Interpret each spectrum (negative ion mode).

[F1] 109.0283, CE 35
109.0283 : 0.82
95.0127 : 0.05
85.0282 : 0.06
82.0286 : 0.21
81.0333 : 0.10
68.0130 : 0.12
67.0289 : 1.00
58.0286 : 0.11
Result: Small ions: 95.0127 C5H3O2-, 68.0130 C3H2NO-, 67.0289 C3H3N2-. Elutes at 216 s.

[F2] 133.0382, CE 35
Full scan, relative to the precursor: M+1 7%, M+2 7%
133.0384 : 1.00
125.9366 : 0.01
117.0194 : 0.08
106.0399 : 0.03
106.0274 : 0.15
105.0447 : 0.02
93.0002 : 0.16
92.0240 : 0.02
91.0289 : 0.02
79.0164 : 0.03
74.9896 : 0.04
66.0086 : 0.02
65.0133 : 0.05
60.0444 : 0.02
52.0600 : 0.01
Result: Losses from the precursor: HCN to 106.0274. Small ions: 105.0447 C6H5N2-, 92.0240 C4H2N3-, 91.0289 C5H3N2-, 60.0444 C2H6NO-. Elutes at 218 s.

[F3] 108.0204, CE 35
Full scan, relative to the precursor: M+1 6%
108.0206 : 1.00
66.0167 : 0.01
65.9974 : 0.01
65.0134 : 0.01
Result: Likely formula C4H3N3O ([M-H]-, ion C4H2N3O-). Confidence 0.90. Elutes at 222 s.
Peak assignments: m/z 65.9974 C3NO- (loss of CH2N2) | m/z 65.0134 C3HN2- (loss of HNCO)

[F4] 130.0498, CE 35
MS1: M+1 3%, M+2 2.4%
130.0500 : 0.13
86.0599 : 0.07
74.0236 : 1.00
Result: Likely formula C5H9NO3 ([M-H]-, ion C5H8NO3-). Confidence 0.89. Elutes at 222 s.
Peak assignments: m/z 130.0500 C5H8NO3- precursor | m/z 86.0599 C4H8NO- (loss of CO2) | m/z 74.0236 C2H4NO2- (loss of C3H4O)
Structure candidates for C5H9NO3 [M-H]-, most likely first: 14% 4-hydroxyproline, O=C(O)C1CC(O)CN1 | 86% none of these

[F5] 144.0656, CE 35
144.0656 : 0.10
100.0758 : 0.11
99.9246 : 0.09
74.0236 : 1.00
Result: Ion formula probably C6H10NO3-. Confidence 0.72. Elutes at 224 s.
Peak assignments: m/z 144.0656 C6H10NO3- precursor | m/z 100.0758 C5H10NO- (loss of CO2) | m/z 74.0236 C2H4NO2- (loss of C4H6O)
Structure candidates for C6H11NO3 [M-H]-, most likely first: 14% N-Isobutyrylglycine, CC(C)C(=O)NCC(=O)O | 7% N-butyrylglycine, CCCC(=O)NCC(=O)O | 79% none of these

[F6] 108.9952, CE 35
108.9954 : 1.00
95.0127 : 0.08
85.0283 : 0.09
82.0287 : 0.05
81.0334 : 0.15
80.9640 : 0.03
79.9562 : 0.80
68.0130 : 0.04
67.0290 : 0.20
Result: Likely formula C2H6O3S ([M-H]-, ion C2H5O3S-). Confidence 0.87. The spectrum may be mixed. Elutes at 226 s.
Peak assignments: m/z 108.9954 C2H5O3S- precursor | m/z 80.9640 HO3S- (loss of C2H4)
Structure candidates for C2H6O3S [M-H]-, most likely first: 14% Ethanesulfonic acid, CCS(=O)(=O)O | 14% CC=S(=O)(O)O | 72% none of these

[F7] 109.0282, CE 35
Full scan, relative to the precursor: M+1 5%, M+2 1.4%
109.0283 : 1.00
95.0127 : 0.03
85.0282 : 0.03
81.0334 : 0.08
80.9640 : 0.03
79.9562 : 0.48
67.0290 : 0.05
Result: Ion formula probably C6H5O2-. Elutes at 227 s.

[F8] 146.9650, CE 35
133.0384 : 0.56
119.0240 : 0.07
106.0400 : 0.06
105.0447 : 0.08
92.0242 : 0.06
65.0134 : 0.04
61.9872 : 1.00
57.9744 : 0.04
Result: Unknown. Elutes at 228 s.

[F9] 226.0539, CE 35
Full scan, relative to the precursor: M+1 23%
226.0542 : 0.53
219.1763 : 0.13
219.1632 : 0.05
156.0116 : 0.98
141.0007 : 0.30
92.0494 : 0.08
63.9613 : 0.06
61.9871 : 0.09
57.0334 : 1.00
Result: Small ions: 92.0494 C6H6N-, 57.0334 C3H5O-. Elutes at 229 s.

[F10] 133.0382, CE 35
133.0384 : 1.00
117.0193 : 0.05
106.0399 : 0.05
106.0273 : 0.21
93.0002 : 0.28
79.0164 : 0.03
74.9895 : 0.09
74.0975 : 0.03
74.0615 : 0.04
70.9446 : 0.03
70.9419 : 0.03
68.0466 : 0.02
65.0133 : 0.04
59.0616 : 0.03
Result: Losses from the precursor: HCN to 106.0273. The spectrum may be mixed. Elutes at 229 s.

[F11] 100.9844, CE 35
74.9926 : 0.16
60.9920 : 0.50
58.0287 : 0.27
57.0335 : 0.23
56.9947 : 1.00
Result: Losses from the precursor: CO2 to 56.9947. Elutes at 230 s.

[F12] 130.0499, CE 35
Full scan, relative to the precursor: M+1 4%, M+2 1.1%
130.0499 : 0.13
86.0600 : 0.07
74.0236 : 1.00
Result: Likely formula C5H9NO3 ([M-H]-, ion C5H8NO3-). Confidence 0.89. Elutes at 233 s.
Peak assignments: m/z 130.0499 C5H8NO3- precursor | m/z 86.0600 C4H8NO- (loss of CO2) | m/z 74.0236 C2H4NO2- (loss of C3H4O)
Structure candidates for C5H9NO3 [M-H]-, most likely first: 14% 4-hydroxyproline, O=C(O)C1CC(O)CN1 | 86% none of these

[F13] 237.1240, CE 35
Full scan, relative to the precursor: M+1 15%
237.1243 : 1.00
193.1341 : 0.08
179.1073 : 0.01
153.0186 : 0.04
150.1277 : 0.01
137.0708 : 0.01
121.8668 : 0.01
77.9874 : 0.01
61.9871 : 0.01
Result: Small ions: 150.1277 C10H16N-, 137.0708 C7H9N2O-. Elutes at 235 s.

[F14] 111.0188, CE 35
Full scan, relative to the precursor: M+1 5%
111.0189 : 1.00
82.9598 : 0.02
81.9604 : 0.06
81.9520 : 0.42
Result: Ion formula probably C4H3N2O2-. Elutes at 235 s.

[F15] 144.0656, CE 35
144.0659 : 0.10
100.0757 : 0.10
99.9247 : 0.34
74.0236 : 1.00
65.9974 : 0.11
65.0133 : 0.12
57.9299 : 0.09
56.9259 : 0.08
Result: Ion formula probably C6H10NO3-. Confidence 0.72. Elutes at 236 s.
Peak assignments: m/z 144.0659 C6H10NO3- precursor | m/z 100.0757 C5H10NO- (loss of CO2) | m/z 74.0236 C2H4NO2- (loss of C4H6O) | m/z 65.9974 C3NO- (loss of C3H10O2)
Structure candidates for C6H11NO3 [M-H]-, most likely first: 13% N-Isobutyrylglycine, CC(C)C(=O)NCC(=O)O | 7% N-butyrylglycine, CCCC(=O)NCC(=O)O | 80% none of these

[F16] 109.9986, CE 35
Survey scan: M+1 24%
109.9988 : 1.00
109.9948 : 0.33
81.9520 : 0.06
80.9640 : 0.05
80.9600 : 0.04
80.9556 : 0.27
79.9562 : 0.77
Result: Reads as inorganic or metal-containing ion. Confidence 0.80. Elutes at 239 s.

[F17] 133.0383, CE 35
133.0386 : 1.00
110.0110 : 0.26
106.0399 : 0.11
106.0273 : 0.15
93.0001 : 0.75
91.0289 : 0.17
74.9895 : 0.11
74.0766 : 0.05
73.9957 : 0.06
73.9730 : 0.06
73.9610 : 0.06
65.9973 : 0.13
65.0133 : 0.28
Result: Small ions: 91.0289 C5H3N2-. The spectrum may be mixed. Elutes at 240 s.

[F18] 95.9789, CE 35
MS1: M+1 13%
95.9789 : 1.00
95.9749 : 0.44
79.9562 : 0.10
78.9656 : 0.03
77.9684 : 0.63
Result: Reads as inorganic or metal-containing ion. Confidence 0.80. Elutes at 240 s.

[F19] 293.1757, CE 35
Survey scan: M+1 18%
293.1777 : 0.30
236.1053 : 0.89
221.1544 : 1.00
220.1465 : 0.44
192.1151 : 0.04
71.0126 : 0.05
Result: Ion formula C17H25O4-; adduct and structure open. This scan alone may not settle the call. Elutes at 244 s.

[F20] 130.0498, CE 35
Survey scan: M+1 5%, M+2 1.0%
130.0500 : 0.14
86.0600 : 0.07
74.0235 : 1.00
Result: Likely formula C5H9NO3 ([M-H]-, ion C5H8NO3-). Confidence 0.89. Elutes at 245 s.
Peak assignments: m/z 130.0500 C5H8NO3- precursor | m/z 86.0600 C4H8NO- (loss of CO2) | m/z 74.0235 C2H4NO2- (loss of C3H4O)
Structure candidates for C5H9NO3 [M-H]-, most likely first: 14% 4-hydroxyproline, O=C(O)C1CC(O)CN1 | 86% none of these

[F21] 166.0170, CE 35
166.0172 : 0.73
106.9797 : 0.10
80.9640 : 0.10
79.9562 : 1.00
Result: [M-H]- of C4H9NO4S, probably N-Acetyltaurine, CC(=O)NCCS(=O)(=O)O. Class: Organic sulfonic acids and derivatives. Confidence 0.73. The spectrum may be mixed. Elutes at 245 s.
Peak assignments: m/z 166.0172 C4H8NO4S- precursor | m/z 106.9797 C2H3O3S- (loss of C2H5NO) | m/z 80.9640 HO3S- (loss of C4H7NO)
Structure candidates for C4H9NO4S [M-H]-, most likely first: 73% N-Acetyltaurine, CC(=O)NCCS(=O)(=O)O | 27% none of these

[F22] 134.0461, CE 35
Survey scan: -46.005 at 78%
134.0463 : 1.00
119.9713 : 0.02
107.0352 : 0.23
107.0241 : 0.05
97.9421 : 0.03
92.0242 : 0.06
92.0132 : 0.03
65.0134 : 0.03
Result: Losses from the precursor: HCN to 107.0352. Small ions: 107.0352 C4H3N4-, 92.0242 C4H2N3-. Elutes at 247 s.

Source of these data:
Acquired on: Q Exactive
This injection: method: HILIC negative mode DDA; material: standard mix of compounds in water; run type: standard; chromatography: HILIC; SeQuant ZIC- pHILIC (150 x 2.1mm,5um); sample source: Standards
Data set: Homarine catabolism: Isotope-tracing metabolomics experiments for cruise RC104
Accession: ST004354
